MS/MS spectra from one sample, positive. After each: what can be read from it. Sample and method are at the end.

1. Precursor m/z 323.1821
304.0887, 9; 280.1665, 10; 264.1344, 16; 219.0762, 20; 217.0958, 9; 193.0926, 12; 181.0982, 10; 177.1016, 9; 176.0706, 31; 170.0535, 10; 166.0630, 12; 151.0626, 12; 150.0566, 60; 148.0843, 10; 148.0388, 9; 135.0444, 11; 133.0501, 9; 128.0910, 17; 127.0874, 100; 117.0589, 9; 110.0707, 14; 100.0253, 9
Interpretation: No confident formula. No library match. Observed at 0.8 min.

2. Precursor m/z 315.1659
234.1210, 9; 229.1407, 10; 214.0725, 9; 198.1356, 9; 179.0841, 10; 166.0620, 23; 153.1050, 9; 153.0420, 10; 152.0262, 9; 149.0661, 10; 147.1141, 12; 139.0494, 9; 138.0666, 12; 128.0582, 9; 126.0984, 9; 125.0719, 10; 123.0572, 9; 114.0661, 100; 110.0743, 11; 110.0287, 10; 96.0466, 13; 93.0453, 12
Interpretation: Tentative formulas, best first: C13H23N4O5+ (73% of fragment height). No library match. Observed at 0.9 min.

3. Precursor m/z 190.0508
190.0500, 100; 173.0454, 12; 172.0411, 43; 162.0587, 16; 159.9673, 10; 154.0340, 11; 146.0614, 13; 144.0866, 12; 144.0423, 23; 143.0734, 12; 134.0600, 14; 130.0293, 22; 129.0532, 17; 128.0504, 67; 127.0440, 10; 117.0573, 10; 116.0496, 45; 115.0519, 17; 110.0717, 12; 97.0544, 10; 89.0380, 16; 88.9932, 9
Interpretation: Ion C10H8NO3+, likely [M+H]+ of C10H7NO3; structure open. Observed at 1.4 min.

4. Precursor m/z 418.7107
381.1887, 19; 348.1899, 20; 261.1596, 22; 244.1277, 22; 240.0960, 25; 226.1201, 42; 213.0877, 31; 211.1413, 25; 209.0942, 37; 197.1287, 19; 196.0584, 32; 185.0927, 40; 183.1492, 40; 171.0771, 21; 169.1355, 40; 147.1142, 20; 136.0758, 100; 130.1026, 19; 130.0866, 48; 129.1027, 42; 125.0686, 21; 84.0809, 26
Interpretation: Small ions: 84.0809 C5H10N+. No confident formula. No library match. Observed at 1.6 min.

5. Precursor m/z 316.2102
316.2108, 14 <precursor>; 236.0967, 11; 232.0992, 12; 216.1237, 100 <C10H18NO4+>; 187.1091, 13; 177.0672, 12; 176.0925, 16 <C7H14NO4+>; 167.0689, 12; 166.0604, 25; 165.0662, 11; 160.0662, 25; 159.0672, 39; 158.1164, 13 <C8H16NO2+>; 136.0799, 12; 132.0804, 12 <C9H10N+>; 130.0682, 11; 115.0375, 35; 114.0664, 69; 110.0722, 15; 102.0924, 25 <C5H12NO+>; 99.0433, 28 <C5H7O2+>; 84.0813, 26 <C5H10N+>
Interpretation: Tentative composition C16H30NO5+. Observed at 1.7 min.
Chance of each structure for C16H29NO5 [M+H]+: COC(=O)CCC(=O)OCCN1C(C)(C)CC(O)CC1(C)C (42%) | something else (58%)

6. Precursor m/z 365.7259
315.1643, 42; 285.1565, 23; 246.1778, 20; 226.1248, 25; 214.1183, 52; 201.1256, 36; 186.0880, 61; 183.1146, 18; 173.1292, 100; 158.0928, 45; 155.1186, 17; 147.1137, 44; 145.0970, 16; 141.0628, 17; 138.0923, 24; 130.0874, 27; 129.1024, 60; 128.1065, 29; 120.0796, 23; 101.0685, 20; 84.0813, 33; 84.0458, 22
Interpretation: Small ions: 130.0874 C6H12NO2+, 84.0813 C5H10N+, 84.0458 C4H6NO+. No confident formula. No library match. Observed at 1.7 min.

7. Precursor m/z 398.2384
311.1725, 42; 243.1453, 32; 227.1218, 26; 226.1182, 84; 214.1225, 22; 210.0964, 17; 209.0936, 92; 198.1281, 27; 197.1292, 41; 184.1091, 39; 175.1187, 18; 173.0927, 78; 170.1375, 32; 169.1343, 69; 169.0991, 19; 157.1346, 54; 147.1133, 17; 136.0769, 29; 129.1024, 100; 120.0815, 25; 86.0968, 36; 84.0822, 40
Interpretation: Small ions: 136.0769 C8H10NO+, 120.0815 C8H10N+, 86.0968 C5H12N+, 84.0822 C5H10N+. No confident formula. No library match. Observed at 1.7 min.

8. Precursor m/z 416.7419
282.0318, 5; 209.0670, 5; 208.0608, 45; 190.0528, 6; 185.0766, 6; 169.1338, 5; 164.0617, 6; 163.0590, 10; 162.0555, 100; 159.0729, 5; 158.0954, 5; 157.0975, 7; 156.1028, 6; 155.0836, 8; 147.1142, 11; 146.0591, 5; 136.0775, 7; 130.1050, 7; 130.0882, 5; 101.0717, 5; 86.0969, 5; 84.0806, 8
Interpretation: Small ions: 101.0717 C4H9N2O+, 86.0969 C5H12N+, 84.0806 C5H10N+. No confident formula. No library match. Observed at 1.7 min.

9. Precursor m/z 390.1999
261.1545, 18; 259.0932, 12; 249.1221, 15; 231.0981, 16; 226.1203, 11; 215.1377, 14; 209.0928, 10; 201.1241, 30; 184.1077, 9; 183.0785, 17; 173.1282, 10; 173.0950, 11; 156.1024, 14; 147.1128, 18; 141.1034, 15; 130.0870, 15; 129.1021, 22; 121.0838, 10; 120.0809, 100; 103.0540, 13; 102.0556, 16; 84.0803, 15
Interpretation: Small ions: 141.1034 C7H13N2O+, 120.0809 C8H10N+, 102.0556 C4H8NO2+, 84.0803 C5H10N+. No confident formula. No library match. Observed at 1.7 min.

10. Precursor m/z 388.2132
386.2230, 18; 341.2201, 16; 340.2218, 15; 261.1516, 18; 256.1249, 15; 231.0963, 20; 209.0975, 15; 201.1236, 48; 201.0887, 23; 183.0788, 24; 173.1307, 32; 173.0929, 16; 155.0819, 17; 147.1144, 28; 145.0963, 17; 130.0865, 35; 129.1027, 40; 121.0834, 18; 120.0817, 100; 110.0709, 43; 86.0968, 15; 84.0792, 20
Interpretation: Small ions: 145.0963 C6H13N2O2+, 120.0817 C8H10N+, 86.0968 C5H12N+. No confident formula. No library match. Observed at 1.7 min.

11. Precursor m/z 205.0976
183.0984, 3; 178.0142, 3; 173.0859, 3; 167.0251, 3; 162.0556, 100 <C9H8NO2+ (loss of C2H5N)>; 161.0723, 3; 148.0406, 8 <C8H6NO2+ (loss of C3H7N)>; 144.0446, 34 <C9H6NO+ (loss of C2H7NO)>; 143.0496, 3; 134.0943, 3; 134.0603, 22 <C8H8NO+ (loss of C3H5NO)>; 132.0471, 5; 128.0717, 3; 118.0661, 6 <C8H8N+ (loss of C3H5NO2)>; 117.0588, 4; 116.0489, 29 <C8H6N+ (loss of C3H7NO2)>; 115.0549, 4 <C9H7+ (loss of C2H6N2O2)>; 110.0977, 3; 110.0738, 3; 107.0518, 4; 96.0681, 4; 89.0361, 3
Interpretation: Ion C11H13N2O2+, likely [M+H]+ of C11H12N2O2; structure open. Observed at 1.7 min.

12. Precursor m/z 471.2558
437.2029, 41; 367.1952, 23; 357.2128, 53; 340.1651, 35; 323.1355, 58 <C14H19N4O5+>; 306.1091, 92; 281.1216, 29 <C7H17N6O6+>; 264.0946, 45 <C7H14N5O6+>; 260.1610, 25 <C11H22N3O4+>; 243.1345, 100; 242.1499, 94 <C11H20N3O3+>; 236.1015, 60; 226.1168, 53; 218.0918, 24 <C11H12N3O2+>; 198.1222, 28; 197.1280, 69 <C10H17N2O2+>; 195.0765, 93 <C9H11N2O3+>; 132.1019, 35 <C6H14NO2+>; 115.0876, 49 <C5H11N2O+>; 110.0723, 23 <C5H8N3+>; 101.0711, 30 <C4H9N2O+>; 86.0949, 22
Interpretation: Ion C20H35N6O7+, likely [M+H]+ of C20H34N6O7; structure open. Observed at 1.8 min.
Chance of each structure for C20H34N6O7 [M+H]+: CC(C)CC(NC(=O)C(CCC(N)=O)NC(=O)C1CCCN1C(=O)C(N)CC(N)=O)C(=O)O (in silico) (12%) | CCC(C)C(NC(=O)C(CCC(N)=O)NC(=O)C1CCCN1C(=O)C(N)CC(N)=O)C(=O)O (in silico) (7%) | something else (81%)

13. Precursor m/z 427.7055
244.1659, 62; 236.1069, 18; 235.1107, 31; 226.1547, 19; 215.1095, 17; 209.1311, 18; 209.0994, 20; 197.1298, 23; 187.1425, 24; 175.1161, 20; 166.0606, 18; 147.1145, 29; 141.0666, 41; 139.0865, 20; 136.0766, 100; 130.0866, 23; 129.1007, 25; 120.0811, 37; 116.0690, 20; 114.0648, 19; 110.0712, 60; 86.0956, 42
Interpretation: Small ions: 120.0811 C8H10N+, 86.0956 C5H12N+. No confident formula. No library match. Observed at 1.8 min.

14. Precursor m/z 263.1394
244.1688, 11; 201.0999, 12; 200.1352, 13; 184.0802, 12; 173.1030, 14; 168.0019, 11; 163.0706, 14; 161.0672, 11; 147.0417, 10; 137.0575, 19; 134.0958, 17 <C9H12N+>; 131.0539, 14; 128.0492, 11 <C9H6N+>; 122.0350, 11; 120.0808, 100 <C8H10N+>; 116.0703, 26 <C5H10NO2+>; 110.0733, 18; 105.0705, 13 <C8H9+>; 103.0538, 18 <C8H7+>; 95.0501, 13 <C6H7O+>; 94.0644, 11 <C6H8N+>; 93.0711, 15 <C7H9+>
Interpretation: Ion C14H19N2O3+, likely [M+H]+ of C14H18N2O3; structure open. Observed at 1.9 min.

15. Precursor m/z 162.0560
162.0551, 43 <precursor>; 146.0630, 4; 145.0483, 4; 144.0447, 56 <C9H6NO+ (loss of H2O)>; 134.0624, 10; 131.0615, 3; 130.0694, 3; 119.0702, 3; 118.0530, 3; 117.0536, 21; 116.0495, 100 <C8H6N+ (loss of CH2O2)>; 115.0444, 3; 107.0513, 3; 102.0310, 3; 92.0492, 6 <C6H6N+ (loss of C3H2O2)>; 91.0584, 3; 90.0451, 3; 89.0393, 44 <C7H5+ (loss of C2H3NO2)>; 88.9800, 3
Interpretation: Ion C9H8NO2+, likely [M+H]+ of C9H7NO2; structure open. A better scan would help confirm this. Observed at 1.9 min.

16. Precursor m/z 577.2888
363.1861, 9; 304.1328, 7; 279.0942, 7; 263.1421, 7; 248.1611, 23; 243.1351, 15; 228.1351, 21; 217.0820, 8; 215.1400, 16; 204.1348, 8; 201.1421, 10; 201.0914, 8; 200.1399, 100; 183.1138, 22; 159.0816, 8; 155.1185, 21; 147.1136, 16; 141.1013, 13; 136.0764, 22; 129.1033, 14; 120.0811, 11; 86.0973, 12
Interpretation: Small ions: 120.0811 C8H10N+, 86.0973 C5H12N+. No confident formula. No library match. Observed at 1.9 min.

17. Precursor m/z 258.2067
258.2066, 27 <precursor>; 241.1993, 21; 240.1964, 100 <C14H26NO2+ (loss of H2O)>; 240.1027, 6; 238.1819, 7; 223.1905, 9; 222.1871, 57 <C14H24NO+ (loss of 2 H2O)>; 222.1436, 6; 220.1664, 5; 194.1908, 6 <C13H24N+ (loss of CH2O2 + H2O)>; 166.0813, 7; 158.1164, 6; 153.1100, 6; 123.1169, 6 <C9H15+>; 121.0646, 5 <C8H9O+>; 112.1143, 7; 109.0981, 7; 106.0752, 5; 105.0697, 8 <C8H9+>; 95.0862, 11 <C7H11+>; 91.0558, 5 <C7H7+>; 81.0745, 6
Interpretation: Ion C14H28NO3+, likely [M+H]+ of C14H27NO3; structure open. Observed at 1.9 min.

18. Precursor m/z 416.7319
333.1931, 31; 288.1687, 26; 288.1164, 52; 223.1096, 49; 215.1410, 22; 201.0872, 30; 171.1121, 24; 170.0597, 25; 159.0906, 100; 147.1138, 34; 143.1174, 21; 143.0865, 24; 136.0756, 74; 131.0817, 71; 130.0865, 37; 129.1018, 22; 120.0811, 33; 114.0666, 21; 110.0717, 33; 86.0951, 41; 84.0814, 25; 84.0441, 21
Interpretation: Small ions: 143.0865 C11H11+, 120.0811 C8H10N+, 84.0814 C5H10N+. No confident formula. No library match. Observed at 1.9 min.

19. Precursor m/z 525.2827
440.1742, 23; 435.2690, 23 <C20H39N2O8+ (loss of C3H6OS)>; 294.1821, 28; 240.0967, 24; 239.1127, 45 <C9H19O7+>; 230.0774, 23; 226.0805, 27; 215.1423, 30 <C15H19O+>; 200.1426, 25 <C14H18N+>; 197.1282, 29 <C10H17N2O2+>; 187.1444, 44 <C9H19N2O2+>; 187.1043, 25; 175.1166, 29 <C9H19OS+>; 156.0796, 26; 147.1129, 32 <C6H15N2O2+>; 136.0768, 29 <C8H10NO+>; 130.0867, 28 <C6H12NO2+>; 129.1018, 100 <C6H13N2O+>; 120.0800, 58 <C8H10N+>; 101.0721, 28 <C4H9N2O+>; 86.0962, 24 <C5H12N+>; 84.0432, 29 <C4H6NO+>
Interpretation: Tentative composition C23H45N2O9S+. This ion alone may not settle the call. Observed at 1.9 min.

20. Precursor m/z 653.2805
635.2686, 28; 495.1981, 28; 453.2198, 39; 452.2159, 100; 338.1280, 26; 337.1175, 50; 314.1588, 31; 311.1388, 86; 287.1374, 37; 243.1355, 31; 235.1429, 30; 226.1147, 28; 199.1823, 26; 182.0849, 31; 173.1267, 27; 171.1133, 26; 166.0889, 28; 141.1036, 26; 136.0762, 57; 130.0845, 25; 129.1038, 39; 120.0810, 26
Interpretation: Mass differences fit H2O to 635.2686. Small ions: 141.1036 C7H13N2O+, 129.1038 C6H13N2O+, 120.0810 C8H10N+. Tentative formulas, best first: C32H36F3N8O4+ (100% of fragment height); C35H35F2N8O3+ (100% of fragment height). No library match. Observed at 2.0 min.

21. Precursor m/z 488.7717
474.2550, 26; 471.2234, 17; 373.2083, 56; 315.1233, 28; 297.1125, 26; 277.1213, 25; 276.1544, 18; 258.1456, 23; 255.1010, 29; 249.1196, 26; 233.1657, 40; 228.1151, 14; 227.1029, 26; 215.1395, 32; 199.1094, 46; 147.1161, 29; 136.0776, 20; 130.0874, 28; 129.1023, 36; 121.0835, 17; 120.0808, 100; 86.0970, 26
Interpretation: Small ions: 130.0874 C6H12NO2+, 120.0808 C8H10N+, 86.0970 C5H12N+. No confident formula. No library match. Observed at 2.0 min.

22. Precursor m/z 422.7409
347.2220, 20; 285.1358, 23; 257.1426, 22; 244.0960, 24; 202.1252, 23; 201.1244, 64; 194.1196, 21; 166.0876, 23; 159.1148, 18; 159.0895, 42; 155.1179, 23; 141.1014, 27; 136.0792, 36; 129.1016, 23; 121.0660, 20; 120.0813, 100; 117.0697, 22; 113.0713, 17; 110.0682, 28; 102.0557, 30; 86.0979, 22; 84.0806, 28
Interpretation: Small ions: 121.0660 C8H9O+, 120.0813 C8H10N+, 113.0713 C5H9N2O+, 102.0557 C4H8NO2+, 86.0979 C5H12N+, 84.0806 C5H10N+. No confident formula. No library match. Observed at 2.0 min.

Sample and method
Sample origin: Mus musculus
Mass spectrometer: impact
Material: feces
Genotype: ApoE knockout
Dataset: ApoE-Knockout Mice Hypoxia Antibiotics
Tags: Fecal, Mouse, Hypoxia
